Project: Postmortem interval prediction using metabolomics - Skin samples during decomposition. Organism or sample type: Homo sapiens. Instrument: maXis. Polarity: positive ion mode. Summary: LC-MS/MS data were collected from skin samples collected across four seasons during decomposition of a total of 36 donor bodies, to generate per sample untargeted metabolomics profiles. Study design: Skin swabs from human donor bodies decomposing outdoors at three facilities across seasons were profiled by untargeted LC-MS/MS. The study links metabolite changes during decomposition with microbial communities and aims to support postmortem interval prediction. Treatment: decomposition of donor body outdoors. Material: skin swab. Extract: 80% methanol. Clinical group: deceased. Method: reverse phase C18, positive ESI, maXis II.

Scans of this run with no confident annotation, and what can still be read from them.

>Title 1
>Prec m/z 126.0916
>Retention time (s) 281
126.0920 = 100 precursor
97.0651 = 10 C6H9O+ (CH3N lost)
108.0800 = 7 C7H10N+ (H2O lost)
97.1035 = 7
99.0859 = 5
Call: C7H12NO+; most likely C7H11NO as [M+H]+. No structure assigned. Estimated probability 0.89.

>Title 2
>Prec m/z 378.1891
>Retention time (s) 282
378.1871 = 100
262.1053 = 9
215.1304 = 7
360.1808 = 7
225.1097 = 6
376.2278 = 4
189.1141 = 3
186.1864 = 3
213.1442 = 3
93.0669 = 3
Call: Mass differences fit H2O to 360.1808. Formula candidates: C18H29NNaO6+ (86% of fragment height). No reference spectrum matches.

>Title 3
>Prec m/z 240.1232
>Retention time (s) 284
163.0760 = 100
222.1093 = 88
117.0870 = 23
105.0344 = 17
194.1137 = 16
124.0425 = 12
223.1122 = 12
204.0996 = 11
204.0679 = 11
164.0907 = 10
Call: Best ion formula, uncertain: C12H18NO4+.

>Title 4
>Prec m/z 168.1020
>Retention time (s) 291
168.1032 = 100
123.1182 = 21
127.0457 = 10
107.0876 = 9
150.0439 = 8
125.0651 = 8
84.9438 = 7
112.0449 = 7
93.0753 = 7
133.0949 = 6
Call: Best ion formula, uncertain: C9H14NO2+. This scan alone may not settle the call.

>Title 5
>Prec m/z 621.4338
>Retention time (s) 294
293.2133 = 100 C18H29O3+
275.2031 = 37 C18H27O2+
311.2198 = 30 C18H31O4+
309.2063 = 23 C18H29O4+
621.4383 = 19 precursor
291.1936 = 17 C18H27O3+
277.2174 = 16 C18H29O2+
309.1768 = 15
279.2317 = 14 C18H31O2+
293.1490 = 14
Call: Best ion formula, uncertain: C36H61O8+. Estimated probability 0.66.

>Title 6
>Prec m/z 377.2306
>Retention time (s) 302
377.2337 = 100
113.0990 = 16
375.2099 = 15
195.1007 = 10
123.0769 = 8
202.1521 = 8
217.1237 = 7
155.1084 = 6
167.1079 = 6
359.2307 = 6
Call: Best ion formula, uncertain: C22H33O5+.

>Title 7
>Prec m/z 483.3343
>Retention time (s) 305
295.2274 = 100 C18H31O3+
277.2161 = 98 C18H29O2+
189.1118 = 46 C9H17O4+
296.2322 = 23
278.2206 = 17
171.1003 = 9 C9H15O3+
195.1367 = 9 C12H19O2+
293.2097 = 9 C18H29O3+
249.2233 = 9 C17H29O+
190.1154 = 9
Call: Best ion formula, uncertain: C27H47O7+. The call may need more than this one scan. Estimated probability 0.77.

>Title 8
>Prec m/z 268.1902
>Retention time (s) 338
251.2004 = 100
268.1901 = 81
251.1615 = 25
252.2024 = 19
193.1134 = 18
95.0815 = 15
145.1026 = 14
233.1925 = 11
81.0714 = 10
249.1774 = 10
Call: Best ion formula, uncertain: C15H26NO3+.

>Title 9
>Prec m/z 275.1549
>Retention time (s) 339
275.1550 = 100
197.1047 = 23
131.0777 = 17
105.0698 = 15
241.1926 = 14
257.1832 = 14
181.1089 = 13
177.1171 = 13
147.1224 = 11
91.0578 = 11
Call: Formula: undetermined. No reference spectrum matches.

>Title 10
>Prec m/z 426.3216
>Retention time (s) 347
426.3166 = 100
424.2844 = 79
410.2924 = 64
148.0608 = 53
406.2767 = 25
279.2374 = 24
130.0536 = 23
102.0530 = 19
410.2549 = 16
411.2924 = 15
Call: Best ion formula, uncertain: C24H44NO5+.

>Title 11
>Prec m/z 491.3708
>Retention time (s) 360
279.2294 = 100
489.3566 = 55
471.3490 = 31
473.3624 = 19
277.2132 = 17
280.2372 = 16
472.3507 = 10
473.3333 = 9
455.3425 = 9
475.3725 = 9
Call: Mass differences fit H2O to 473.3624. Formula candidates: C28H52NaO5+ (78% of fragment height). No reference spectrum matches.

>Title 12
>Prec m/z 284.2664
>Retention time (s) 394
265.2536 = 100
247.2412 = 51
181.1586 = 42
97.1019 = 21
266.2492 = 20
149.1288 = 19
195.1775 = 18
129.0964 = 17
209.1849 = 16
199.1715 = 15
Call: Formula: undetermined. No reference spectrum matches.

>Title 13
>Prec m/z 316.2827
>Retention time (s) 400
299.2556 = 100 C18H35O3+ (NH3 lost)
149.0599 = 58
300.2613 = 25
281.2443 = 7
253.2458 = 7
150.0612 = 6
263.2117 = 5
123.1154 = 5 C9H15+
263.2401 = 4
141.1339 = 4
Call: Best ion formula, uncertain: C18H38NO3+. Estimated probability 0.66.
Chance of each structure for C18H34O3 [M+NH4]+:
- FA 18:1+1O, CCCCCCCCC1OC1CCCCCCCC(=O)O 0.32
- 12-Oxooctadecanoic acid, CCCCCCC(=O)CCCCCCCCCCC(=O)O 0.07
- 10-Oxooctadecanoic acid, CCCCCCCCC(=O)CCCCCCCCC(=O)O 0.05
- something else 0.56

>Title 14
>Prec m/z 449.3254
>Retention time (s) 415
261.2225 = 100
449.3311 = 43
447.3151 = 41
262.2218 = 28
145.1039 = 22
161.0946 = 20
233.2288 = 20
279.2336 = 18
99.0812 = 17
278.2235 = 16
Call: Formula: undetermined. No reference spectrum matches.

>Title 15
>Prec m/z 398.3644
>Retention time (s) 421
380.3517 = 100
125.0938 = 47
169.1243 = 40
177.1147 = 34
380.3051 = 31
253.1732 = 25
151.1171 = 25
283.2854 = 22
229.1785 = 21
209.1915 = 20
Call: Fragments with one fitting formula: 169.1243 C10H17O2+. Formula: undetermined. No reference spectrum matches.

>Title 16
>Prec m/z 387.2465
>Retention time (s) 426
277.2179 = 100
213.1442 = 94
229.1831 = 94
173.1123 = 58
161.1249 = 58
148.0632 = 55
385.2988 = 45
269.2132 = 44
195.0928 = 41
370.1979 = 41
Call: Formula: undetermined. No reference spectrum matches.

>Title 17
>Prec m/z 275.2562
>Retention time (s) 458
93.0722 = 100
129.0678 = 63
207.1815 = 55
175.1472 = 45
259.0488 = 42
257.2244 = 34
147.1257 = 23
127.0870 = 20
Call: Best ion formula, uncertain: C16H35O3+. Another ion of the same compound would help confirm this. Some main peaks are unassigned, so the spectrum may be mixed.

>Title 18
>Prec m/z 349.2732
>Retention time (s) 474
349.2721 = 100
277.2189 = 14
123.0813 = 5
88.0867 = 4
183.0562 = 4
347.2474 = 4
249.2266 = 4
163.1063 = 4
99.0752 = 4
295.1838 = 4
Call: Fragments with one fitting formula: 88.0867 C3H10N3+. Formula candidates: C22H37O3+ (36% of fragment height). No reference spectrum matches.

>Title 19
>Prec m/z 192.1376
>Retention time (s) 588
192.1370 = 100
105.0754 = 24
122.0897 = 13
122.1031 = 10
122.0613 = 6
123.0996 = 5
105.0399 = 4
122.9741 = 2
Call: Best ion formula, uncertain: C12H18NO+. This scan alone may not settle the call.
